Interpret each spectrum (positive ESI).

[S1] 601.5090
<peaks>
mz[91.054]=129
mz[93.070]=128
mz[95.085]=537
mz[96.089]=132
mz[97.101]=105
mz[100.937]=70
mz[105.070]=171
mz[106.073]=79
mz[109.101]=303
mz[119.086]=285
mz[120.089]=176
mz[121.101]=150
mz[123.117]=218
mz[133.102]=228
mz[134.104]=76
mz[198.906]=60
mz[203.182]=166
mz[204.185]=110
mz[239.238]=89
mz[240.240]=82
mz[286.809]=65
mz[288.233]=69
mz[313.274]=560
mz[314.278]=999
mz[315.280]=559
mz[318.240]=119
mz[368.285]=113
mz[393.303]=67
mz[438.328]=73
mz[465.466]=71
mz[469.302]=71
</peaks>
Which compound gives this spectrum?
Ion formula probably C39H67O4+. What was isolated is the M+2 isotope of that ion. Confidence 0.54. Eluted at 43.4 min.

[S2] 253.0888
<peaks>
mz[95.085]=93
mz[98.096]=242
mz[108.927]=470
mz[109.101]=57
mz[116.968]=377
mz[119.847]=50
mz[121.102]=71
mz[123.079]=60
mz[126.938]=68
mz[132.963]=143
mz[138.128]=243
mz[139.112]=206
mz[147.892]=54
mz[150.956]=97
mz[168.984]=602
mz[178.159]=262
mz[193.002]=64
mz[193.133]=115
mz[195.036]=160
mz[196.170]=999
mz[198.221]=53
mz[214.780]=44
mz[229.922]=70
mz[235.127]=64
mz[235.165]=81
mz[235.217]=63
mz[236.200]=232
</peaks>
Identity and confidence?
By mass alone: 139.112 C9H15O+, 121.102 C9H13+, 109.101 C8H13+, 95.085 C7H11+. Eluted at 43.4 min.

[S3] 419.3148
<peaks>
mz[95.086]=24
mz[109.101]=43 (C8H13+)
mz[123.117]=25
mz[126.139]=15
mz[127.910]=15
mz[149.024]=999 (C8H5O3+)
mz[162.831]=16
mz[255.211]=12
mz[369.354]=19
</peaks>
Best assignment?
Likely formula C26H42O4 ([M+H]+, ion C26H43O4+). Likely class: Benzene and substituted derivatives. Confidence 0.89. Eluted at 43.6 min.
Ranked candidates for C26H42O4 [M+H]+: 30% Diisononyl phthalate, CC(C)CCCCCCOC(=O)c1ccccc1C(=O)OCCCCCCC(C)C | 5% 2-(16-methylheptadecoxycarbonyl)benzoic acid, CC(C)CCCCCCCCCCCCCCCOC(=O)c1ccccc1C(=O)O | 3% Octyl decyl phthalate, CCCCCCCCCCOC(=O)c1ccccc1C(=O)OCCCCCCCC | 62% none of these

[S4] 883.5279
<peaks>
mz[91.054]=29
mz[95.085]=71 (C7H11+)
mz[105.070]=25
mz[107.085]=24
mz[109.102]=42 (C8H13+)
mz[119.085]=27
mz[131.086]=19
mz[145.102]=19
mz[169.103]=34
mz[171.117]=30
mz[183.117]=20
mz[184.074]=35
mz[185.133]=37
mz[199.150]=21
mz[203.053]=63 (C6H12NaO6+)
mz[213.164]=32
mz[215.182]=23
mz[265.009]=61 (C6H11NaO8P+)
mz[266.013]=24
mz[269.227]=35
mz[283.020]=999 (C6H13NaO9P+)
mz[283.242]=33
mz[284.023]=276
mz[285.024]=173
mz[293.228]=67 (C22H29+)
mz[311.238]=145 (C22H31O+)
mz[313.275]=239 (C19H37O3+)
mz[314.279]=67
mz[315.279]=21
mz[367.262]=132
mz[385.274]=38
mz[416.229]=18
mz[601.516]=30
mz[622.487]=20
mz[623.497]=90
mz[641.526]=29
</peaks>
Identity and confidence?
Tentatively the lipid PI 36:3 (C45H81O13P, [M+Na]+). Confidence 0.56. Eluted at 43.7 min.

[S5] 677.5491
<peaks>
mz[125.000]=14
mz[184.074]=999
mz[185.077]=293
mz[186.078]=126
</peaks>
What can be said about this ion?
Likely inorganic or metal-containing ion. A better scan would help confirm this. Confidence 0.78. Eluted at 43.8 min.

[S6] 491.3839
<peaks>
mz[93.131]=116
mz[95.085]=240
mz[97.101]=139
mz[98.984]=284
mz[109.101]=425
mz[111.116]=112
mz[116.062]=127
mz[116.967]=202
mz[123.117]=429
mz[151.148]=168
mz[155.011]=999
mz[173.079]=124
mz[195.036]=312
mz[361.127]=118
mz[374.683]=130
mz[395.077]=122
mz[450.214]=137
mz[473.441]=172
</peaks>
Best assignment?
Ion formula probably C29H51N2O4+. A better scan would help confirm this. Eluted at 44.0 min.

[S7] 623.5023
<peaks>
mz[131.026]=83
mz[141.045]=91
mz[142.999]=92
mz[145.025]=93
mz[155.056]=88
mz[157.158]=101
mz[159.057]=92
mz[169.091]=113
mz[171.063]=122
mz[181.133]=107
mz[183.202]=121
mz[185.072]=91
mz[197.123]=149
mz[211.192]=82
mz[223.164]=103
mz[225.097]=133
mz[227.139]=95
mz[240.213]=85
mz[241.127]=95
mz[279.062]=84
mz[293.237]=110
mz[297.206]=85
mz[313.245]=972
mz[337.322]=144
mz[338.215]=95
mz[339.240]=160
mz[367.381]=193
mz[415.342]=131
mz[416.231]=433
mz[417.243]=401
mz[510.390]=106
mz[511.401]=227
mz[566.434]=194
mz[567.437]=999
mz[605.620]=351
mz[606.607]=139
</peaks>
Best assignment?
The ion is C41H67O4+. A better scan would help confirm this. Some main peaks are unassigned, so the spectrum may be mixed. Eluted at 44.0 min.

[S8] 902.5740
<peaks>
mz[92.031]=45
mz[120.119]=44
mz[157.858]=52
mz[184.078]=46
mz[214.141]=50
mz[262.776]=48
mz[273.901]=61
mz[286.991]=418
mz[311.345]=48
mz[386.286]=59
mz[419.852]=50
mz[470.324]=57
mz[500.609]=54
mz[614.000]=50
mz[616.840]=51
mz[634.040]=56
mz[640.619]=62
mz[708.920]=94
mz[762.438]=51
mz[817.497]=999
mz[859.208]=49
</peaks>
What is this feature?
Ion formula probably C47H85NO13P+. This ion alone may not settle the call. Eluted at 44.3 min.

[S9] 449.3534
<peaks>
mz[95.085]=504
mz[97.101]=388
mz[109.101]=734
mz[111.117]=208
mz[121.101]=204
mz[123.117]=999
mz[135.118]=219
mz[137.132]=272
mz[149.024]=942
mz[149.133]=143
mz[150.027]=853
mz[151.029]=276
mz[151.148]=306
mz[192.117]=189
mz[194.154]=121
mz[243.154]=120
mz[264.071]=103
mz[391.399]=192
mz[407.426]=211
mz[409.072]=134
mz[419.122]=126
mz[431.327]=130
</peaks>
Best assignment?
By mass alone: 151.148 C11H19+, 149.133 C11H17+, 137.132 C10H17+, 135.118 C10H15+, 123.117 C9H15+, 121.101 C9H13+, 111.117 C8H15+, 109.101 C8H13+, 97.101 C7H13+, 95.085 C7H11+. Eluted at 44.4 min.

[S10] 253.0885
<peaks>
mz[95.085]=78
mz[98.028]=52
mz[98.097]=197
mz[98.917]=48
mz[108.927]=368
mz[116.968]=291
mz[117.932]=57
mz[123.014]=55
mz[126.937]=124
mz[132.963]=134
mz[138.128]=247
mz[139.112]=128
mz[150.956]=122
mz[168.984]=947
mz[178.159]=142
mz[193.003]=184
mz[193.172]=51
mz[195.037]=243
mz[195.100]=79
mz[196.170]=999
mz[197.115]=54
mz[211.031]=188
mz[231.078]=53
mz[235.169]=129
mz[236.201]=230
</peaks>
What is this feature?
By mass alone: 139.112 C9H15O+, 95.085 C7H11+. Eluted at 44.8 min.

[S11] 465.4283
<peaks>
mz[93.070]=90 (C7H9+)
mz[95.085]=832 (C7H11+)
mz[97.101]=999 (C7H13+)
mz[99.080]=98 (C6H11O+)
mz[107.086]=92 (C8H11+)
mz[109.101]=806 (C8H13+)
mz[111.117]=596 (C8H15+)
mz[113.096]=120 (C7H13O+)
mz[121.101]=198 (C9H13+)
mz[123.117]=479 (C9H15+)
mz[125.096]=89 (C8H13O+)
mz[125.133]=166 (C9H17+)
mz[127.112]=87 (C8H15O+)
mz[133.101]=69 (C10H13+)
mz[135.117]=218 (C10H15+)
mz[137.133]=295 (C10H17+)
mz[139.112]=101 (C9H15O+)
mz[141.127]=59 (C9H17O+)
mz[147.117]=61 (C11H15+)
mz[149.133]=201 (C11H17+)
mz[151.149]=138 (C11H19+)
mz[153.128]=79 (C10H17O+)
mz[161.133]=75 (C12H17+)
mz[163.149]=152 (C12H19+)
mz[165.164]=129 (C12H21+)
mz[167.143]=69 (C11H19O+)
mz[175.149]=74 (C13H19+)
mz[177.164]=97 (C13H21+)
mz[179.179]=65 (C13H23+)
mz[181.160]=59 (C12H21O+)
mz[191.180]=66 (C14H23+)
mz[347.368]=168 (C25H47+)
mz[357.352]=140
mz[365.378]=124 (C25H49O+)
mz[375.362]=235 (C26H47O+ (loss of C4H10O2))
mz[393.373]=128 (C26H49O2+ (loss of C4H8O))
</peaks>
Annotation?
Ion formula probably C30H57O3+. Confidence 0.58. Eluted at 44.8 min.

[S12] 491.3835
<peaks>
mz[95.085]=388 (C7H11+)
mz[109.101]=437 (C8H13+)
mz[123.117]=999 (C9H15+)
mz[137.026]=215
mz[137.134]=305
mz[151.149]=261 (C11H19+)
mz[256.786]=241
mz[265.272]=310
mz[351.328]=322 (C23H43O2+)
mz[445.998]=264
mz[473.435]=430
</peaks>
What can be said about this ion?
Ion formula probably C29H51N2O4+. Confidence 0.71. Eluted at 45.1 min.
Ranked candidates for C29H47NO4 [M+NH4]+: 39% CC(=O)OC1CCC2(C)C(=C([N+](=O)[O-])CC3C2CCC2(C)C(C(C)CCCC(C)C)CCC32)C1 | 61% none of these

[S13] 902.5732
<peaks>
mz[101.116]=70
mz[164.929]=64
mz[184.073]=80 (C5H15NO4P+)
mz[185.800]=59
mz[188.132]=70
mz[199.031]=63
mz[265.776]=73
mz[286.991]=753
mz[304.999]=78
mz[324.682]=72
mz[345.930]=58
mz[346.721]=74
mz[384.424]=64
mz[455.315]=142
mz[456.325]=63
mz[461.205]=121
mz[463.230]=155 (C18H40O11P+)
mz[464.059]=62
mz[469.329]=117 (C23H50O7P+)
mz[470.333]=115 (C22H48NO9+)
mz[603.656]=64
mz[647.262]=108
mz[652.206]=68
mz[669.959]=83
mz[708.922]=178
mz[713.550]=71 (C41H78O7P+)
mz[791.802]=65
mz[817.496]=999
</peaks>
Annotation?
Ion formula probably C47H85NO13P+. This ion alone may not settle the call. Confidence 0.70. Eluted at 45.3 min.

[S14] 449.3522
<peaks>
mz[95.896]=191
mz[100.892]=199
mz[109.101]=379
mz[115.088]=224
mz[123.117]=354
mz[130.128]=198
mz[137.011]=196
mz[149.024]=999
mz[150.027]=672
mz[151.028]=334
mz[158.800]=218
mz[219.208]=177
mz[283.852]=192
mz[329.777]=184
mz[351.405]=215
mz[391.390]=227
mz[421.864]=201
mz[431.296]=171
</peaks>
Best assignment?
By mass alone: 123.117 C9H15+, 109.101 C8H13+. Eluted at 45.4 min.

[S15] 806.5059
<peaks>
mz[219.135]=14
mz[241.103]=103
mz[370.181]=629 (C25H24NO2+)
mz[588.416]=999
mz[589.355]=24
mz[724.624]=10
</peaks>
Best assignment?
Likely formula C48H69N3O6 ([M+Na]+, ion C48H69N3NaO6+). Likely class: Benzene and substituted derivatives. A better scan would help confirm this. Confidence 0.75. Eluted at 45.5 min.
Ranked candidates for C48H69N3O6 [M+Na]+: 30% Irganox 3114, CC(C)(C)c1cc(Cn2c(=O)n(Cc3cc(C(C)(C)C)c(O)c(C(C)(C)C)c3)c(=O)n(Cc3cc(C(C)(C)C)c(O)c(C(C)(C)C)c3)c2=O)cc(C(C)(C)C)c1O | 70% none of these

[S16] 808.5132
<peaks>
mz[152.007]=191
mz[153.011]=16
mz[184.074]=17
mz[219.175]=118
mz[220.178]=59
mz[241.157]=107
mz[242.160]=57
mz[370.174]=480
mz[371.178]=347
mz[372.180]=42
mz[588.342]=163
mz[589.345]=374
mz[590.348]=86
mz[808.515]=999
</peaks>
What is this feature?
Ion formula probably C48H69N3NaO6+. What was isolated is the M+2 isotope of that ion. Confidence 0.55. Eluted at 45.7 min.

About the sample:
Sample origin: Homo sapiens
Instrument: LTQ Orbitrap Velos
Method: lipidomics, positive mode
Treatment: icMERS-CoV infection
Time: 7 hours
Material: Calu-3 2B4 cells
Title: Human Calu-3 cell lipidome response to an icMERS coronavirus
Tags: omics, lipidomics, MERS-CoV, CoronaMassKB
